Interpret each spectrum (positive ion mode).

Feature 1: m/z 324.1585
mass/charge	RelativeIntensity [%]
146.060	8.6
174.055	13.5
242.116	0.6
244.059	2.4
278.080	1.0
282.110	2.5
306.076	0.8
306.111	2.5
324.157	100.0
Tentative formulas, best first: C20H22NO3+ (score 0.63, explains 45%). If C20H22NO3+: peaks explained: 174.055 C10H8NO2+, 146.060 C9H8NO+. tR 169 s.

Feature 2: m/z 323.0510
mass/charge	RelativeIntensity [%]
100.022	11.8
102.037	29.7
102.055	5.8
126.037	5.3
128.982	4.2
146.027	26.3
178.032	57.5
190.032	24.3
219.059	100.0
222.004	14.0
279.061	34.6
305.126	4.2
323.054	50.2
Tentative formulas, best first: C14H15N2O3S2+ (score 0.73, explains 83%). Top candidate: [M+H]+ of C14H14N2O3S2. If C14H15N2O3S2+: fragment formulas: 279.061 C13H15N2OS2+, 222.004 C10H8NOS2+, 219.059 C11H11N2OS+, 190.032 C10H8NOS+, 178.032 C9H8NOS+, 146.027 C5H8NO2S+, 128.982 C5H5S2+, 126.037 C6H8NS+, 102.055 C4H8NO2+, 102.037 C4H8NS+, 100.022 C4H6NS+. Losses from the precursor: CO2 to 279.061. tR 182 s.

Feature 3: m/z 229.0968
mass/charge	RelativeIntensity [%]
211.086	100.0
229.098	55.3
C13H13N2O2+; most likely C13H12N2O2 as [M+H]+. No structure assigned. tR 97 s.
Assigned peaks: 211.086 C13H11N2O+ (loss of H2O); 229.098 C13H13N2O2+ (precursor)

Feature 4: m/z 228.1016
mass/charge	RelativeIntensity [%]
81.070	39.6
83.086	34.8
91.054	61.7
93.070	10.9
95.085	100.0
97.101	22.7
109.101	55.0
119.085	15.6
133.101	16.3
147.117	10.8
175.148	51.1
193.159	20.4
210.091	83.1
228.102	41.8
Composition C14H14NO2+; not identified further. tR 225 s.

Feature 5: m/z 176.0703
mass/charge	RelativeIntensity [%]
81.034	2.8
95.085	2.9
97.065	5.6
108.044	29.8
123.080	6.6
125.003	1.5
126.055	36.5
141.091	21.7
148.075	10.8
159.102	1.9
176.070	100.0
C10H10NO2+; most likely C10H9NO2 as [M+H]+. No structure assigned. tR 63 s.
Assigned peaks: 81.034 C5H5O+ (loss of C5H5NO); 108.044 C6H6NO+ (loss of C4H4O); 126.055 C6H8NO2+ (loss of C4H2); 148.075 C9H10NO+ (loss of CO); 176.070 C10H10NO2+ (precursor)

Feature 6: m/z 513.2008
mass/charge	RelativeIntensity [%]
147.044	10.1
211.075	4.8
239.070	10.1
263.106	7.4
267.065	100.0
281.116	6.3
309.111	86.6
C30H29N2O6+; most likely C30H28N2O6 as [M+H]+. No structure assigned. tR 210 s.
Assigned peaks: 147.044 C9H7O2+; 211.075 C14H11O2+; 239.070 C15H11O3+; 263.106 C18H15O2+; 267.065 C16H11O4+; 281.116 C18H17O3+; 309.111 C19H17O4+

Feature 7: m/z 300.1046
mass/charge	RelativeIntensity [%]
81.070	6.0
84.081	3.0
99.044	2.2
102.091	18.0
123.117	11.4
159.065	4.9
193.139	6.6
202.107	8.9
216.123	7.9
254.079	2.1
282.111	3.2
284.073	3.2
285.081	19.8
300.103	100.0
Tentative formulas, best first: C17H18NO2S+ (score 0.35, explains 56%); C11H19NNaO7+ (score 0.32, explains 79%). By mass alone: 102.091 C5H12NO+, 84.081 C5H10N+, 81.070 C6H9+. Often a marker: 84.081 (lysine or pipecolate immonium); isomers are possible. tR 137 s.

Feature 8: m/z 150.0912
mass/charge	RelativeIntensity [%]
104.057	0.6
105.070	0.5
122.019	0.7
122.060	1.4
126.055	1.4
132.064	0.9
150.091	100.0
C9H12NO+; most likely C9H11NO as [M+H]+. No structure assigned. tR 29 s.

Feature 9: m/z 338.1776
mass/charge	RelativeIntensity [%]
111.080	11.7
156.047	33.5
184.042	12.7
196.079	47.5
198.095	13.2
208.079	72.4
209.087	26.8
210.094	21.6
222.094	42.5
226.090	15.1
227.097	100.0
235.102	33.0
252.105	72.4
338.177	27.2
Tentative composition C18H28NO3S+. tR 219 s.
Assigned peaks: 111.080 C7H11O+; 156.047 C7H10NOS+; 184.042 C8H10NO2S+; 196.079 C10H14NOS+; 198.095 C10H16NOS+; 208.079 C11H14NOS+; 209.087 C11H15NOS+•; 210.094 C11H16NOS+; 222.094 C12H16NOS+; 226.090 C11H16NO2S+; 227.097 C11H17NO2S+•; 235.102 C13H17NOS+•; 252.105 C13H18NO2S+ (loss of C5H10O); 338.177 C18H28NO3S+ (precursor)

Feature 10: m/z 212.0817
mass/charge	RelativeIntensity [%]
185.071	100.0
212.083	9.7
C12H10N3O+; most likely C12H9N3O as [M+H]+. No structure assigned. tR 131 s.
Assigned peaks: 185.071 C11H9N2O+ (loss of HCN); 212.083 C12H10N3O+ (precursor)

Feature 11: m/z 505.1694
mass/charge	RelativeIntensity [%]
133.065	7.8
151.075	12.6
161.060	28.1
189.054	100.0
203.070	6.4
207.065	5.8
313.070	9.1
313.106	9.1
Tentative composition C25H29O11+. tR 171 s.
Assigned peaks: 133.065 C9H9O+; 151.075 C9H11O2+; 161.060 C10H9O2+; 189.054 C11H9O3+; 203.070 C12H11O3+; 207.065 C11H11O4+; 313.070 C17H13O6+; 313.106 C18H17O5+

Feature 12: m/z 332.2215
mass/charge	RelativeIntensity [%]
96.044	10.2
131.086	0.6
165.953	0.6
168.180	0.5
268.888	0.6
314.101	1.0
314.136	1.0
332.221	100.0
Tentative composition C20H30NO3+. tR 154 s.
Assigned peaks: 96.044 C5H6NO+; 131.086 C10H11+; 332.221 C20H30NO3+ (precursor)

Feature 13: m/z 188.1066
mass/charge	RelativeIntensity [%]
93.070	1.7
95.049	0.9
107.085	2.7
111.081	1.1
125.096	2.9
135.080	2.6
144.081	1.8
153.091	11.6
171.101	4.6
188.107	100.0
Tentative composition C12H14NO+. tR 95 s.

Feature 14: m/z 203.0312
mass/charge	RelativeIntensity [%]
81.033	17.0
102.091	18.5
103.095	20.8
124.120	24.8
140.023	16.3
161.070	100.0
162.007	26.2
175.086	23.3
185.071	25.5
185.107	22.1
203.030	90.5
Composition C9H8NaO4+; not identified further. This ion alone may not settle the call. tR 88 s.

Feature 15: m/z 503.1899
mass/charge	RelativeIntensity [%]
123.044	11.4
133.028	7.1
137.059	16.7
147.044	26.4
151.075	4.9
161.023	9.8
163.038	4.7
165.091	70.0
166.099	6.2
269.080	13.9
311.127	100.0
Tentative composition C26H31O10+. tR 198 s.
Assigned peaks: 123.044 C7H7O2+; 133.028 C8H5O2+; 137.059 C8H9O2+; 147.044 C9H7O2+; 151.075 C9H11O2+; 161.023 C9H5O3+; 163.038 C9H7O3+; 165.091 C10H13O2+; 269.080 C16H13O4+; 311.127 C19H19O4+

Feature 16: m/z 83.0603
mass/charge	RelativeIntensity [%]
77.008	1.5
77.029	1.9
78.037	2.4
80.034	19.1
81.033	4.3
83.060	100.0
C4H7N2+; most likely C4H6N2 as [M+H]+. No structure assigned. tR 17 s.

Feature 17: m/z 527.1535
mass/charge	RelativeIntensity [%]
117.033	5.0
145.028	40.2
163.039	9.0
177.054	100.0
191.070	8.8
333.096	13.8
[M+H-H2O]+ of C27H28O12; a weak lead is COc1ccc(C=CC(=O)OC2CC(O)(C(=O)O)CC(O)C2OC(=O)C=Cc2ccc(O)c(OC)c2)cc1O or something close to it. tR 186 s.
Assigned peaks: 117.033 C8H5O+; 145.028 C9H5O2+; 163.039 C9H7O3+; 177.054 C10H9O3+; 191.070 C11H11O3+; 333.096 C17H17O7+
Possible structures for C27H28O12 [M+H-H2O]+ (probability): 0.13 COc1ccc(C=CC(=O)OC2CC(O)(C(=O)O)CC(O)C2OC(=O)C=Cc2ccc(O)c(OC)c2)cc1O; 0.08 4,5-Diferuloylquinic acid, COc1cc(C=CC(=O)OC2CC(O)(C(=O)O)CC(O)C2OC(=O)C=Cc2ccc(O)c(OC)c2)ccc1O; 0.79 not listed

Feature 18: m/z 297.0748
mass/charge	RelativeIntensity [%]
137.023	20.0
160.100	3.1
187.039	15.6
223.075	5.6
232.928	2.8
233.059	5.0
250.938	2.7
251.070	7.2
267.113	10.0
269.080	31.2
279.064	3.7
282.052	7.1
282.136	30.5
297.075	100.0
Tentative composition C17H13O5+. tR 153 s.
Assigned peaks: 137.023 C7H5O3+; 187.039 C11H7O3+; 223.075 C15H11O2+ (loss of C2H2O3); 233.059 C16H9O2+ (loss of CH2O2 + H2O); 251.070 C16H11O3+ (loss of CH2O2); 269.080 C16H13O4+ (loss of CO); 279.064 C17H11O4+ (loss of H2O); 282.052 C16H10O5+•; 297.075 C17H13O5+ (precursor)

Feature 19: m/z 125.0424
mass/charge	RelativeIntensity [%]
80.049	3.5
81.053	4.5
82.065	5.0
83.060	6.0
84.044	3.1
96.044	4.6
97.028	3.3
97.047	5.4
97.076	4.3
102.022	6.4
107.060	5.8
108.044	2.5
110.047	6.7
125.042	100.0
Composition C6H6NO2+; not identified further. What was isolated is the M+1 isotope of that ion. tR 23 s.

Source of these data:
Source: Homo sapiens
Acquired on: Q Exactive
Extract: methanol-water (1:1)
Clinical group: no disease reported
Method: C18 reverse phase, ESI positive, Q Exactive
Material: tooth powder
Study: phase2 1000 teeth
Accession: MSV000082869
